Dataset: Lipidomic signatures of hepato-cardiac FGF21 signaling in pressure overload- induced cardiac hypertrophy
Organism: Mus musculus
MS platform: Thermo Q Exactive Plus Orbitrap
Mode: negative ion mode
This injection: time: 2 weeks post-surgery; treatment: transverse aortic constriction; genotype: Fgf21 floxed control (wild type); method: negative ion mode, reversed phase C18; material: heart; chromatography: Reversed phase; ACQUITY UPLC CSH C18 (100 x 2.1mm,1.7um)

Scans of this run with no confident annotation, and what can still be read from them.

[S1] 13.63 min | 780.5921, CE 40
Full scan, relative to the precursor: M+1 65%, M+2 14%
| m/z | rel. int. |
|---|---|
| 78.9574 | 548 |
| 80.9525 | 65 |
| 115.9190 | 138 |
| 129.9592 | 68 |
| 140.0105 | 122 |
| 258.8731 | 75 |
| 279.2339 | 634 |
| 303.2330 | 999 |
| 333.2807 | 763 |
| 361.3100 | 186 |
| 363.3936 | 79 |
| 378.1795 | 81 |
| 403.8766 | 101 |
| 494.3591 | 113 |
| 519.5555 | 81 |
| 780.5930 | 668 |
Lipid PE O-40:4 (C45H84NO7P, [M-H]-); chains and positions are not fixed.

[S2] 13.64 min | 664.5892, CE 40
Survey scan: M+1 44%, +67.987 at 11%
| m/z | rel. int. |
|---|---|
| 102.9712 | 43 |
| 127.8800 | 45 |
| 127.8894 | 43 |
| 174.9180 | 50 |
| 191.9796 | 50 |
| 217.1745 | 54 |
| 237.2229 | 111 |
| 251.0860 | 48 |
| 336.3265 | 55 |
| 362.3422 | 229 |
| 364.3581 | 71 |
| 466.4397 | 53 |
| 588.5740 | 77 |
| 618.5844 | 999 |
Composition C41H78NO5-; not identified further.

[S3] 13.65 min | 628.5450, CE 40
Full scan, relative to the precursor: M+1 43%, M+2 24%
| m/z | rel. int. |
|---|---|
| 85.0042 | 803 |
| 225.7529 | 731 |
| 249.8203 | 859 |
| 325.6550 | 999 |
Reads as inorganic or metal-containing ion. (p = 0.65)
